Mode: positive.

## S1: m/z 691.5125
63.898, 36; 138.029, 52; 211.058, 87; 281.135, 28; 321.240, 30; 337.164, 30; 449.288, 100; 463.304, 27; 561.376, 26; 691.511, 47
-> No confident match or formula. RT 501 s.

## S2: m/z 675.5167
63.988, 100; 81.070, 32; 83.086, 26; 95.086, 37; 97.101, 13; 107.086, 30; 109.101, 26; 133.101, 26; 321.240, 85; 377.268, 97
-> By mass alone: 133.101 C10H13+, 109.101 C8H13+, 107.086 C8H11+, 97.101 C7H13+, 95.086 C7H11+, 83.086 C6H11+, 81.070 C6H9+. RT 502 s.

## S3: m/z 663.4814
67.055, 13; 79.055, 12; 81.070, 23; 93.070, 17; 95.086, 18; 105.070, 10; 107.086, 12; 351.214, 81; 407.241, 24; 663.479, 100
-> By mass alone: 107.086 C8H11+, 105.070 C8H9+, 95.086 C7H11+, 93.070 C7H9+, 81.070 C6H9+, 79.055 C6H7+, 67.055 C5H7+. RT 499 s.

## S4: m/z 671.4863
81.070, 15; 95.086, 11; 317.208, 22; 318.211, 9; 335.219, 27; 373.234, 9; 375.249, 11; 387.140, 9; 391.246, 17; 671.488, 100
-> By mass alone: 95.086 C7H11+, 81.070 C6H9+. RT 503 s.

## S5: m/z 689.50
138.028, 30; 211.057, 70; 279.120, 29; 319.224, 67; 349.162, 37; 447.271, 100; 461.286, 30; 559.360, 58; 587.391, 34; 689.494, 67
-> No confident match or formula. RT 503 s.

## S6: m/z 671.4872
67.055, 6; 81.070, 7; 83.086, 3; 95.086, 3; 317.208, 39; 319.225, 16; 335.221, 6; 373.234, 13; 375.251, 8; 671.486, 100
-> By mass alone: 95.086 C7H11+, 83.086 C6H11+, 81.070 C6H9+, 67.055 C5H7+. RT 499 s.

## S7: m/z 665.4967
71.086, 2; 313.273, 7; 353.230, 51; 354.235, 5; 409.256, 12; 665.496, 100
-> No annotation. RT 502 s.

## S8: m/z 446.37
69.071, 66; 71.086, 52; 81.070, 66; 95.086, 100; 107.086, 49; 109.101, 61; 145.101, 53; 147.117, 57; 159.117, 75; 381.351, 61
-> Tentative composition C29H49O3+. The selected precursor is its M+1 isotope peak. RT 502 s.

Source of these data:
Sample origin: Euphorbiaceae
Mass spectrometer: Q-Exactive Plus
Preparation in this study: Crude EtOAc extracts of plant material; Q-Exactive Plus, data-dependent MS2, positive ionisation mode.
Run details: material: plant crude extract; method: Q-Exactive Plus, ddMS2, positive mode; extract: ethyl acetate; setting: New Caledonia
Dataset: New Caledonian Euphorbiaceae part1
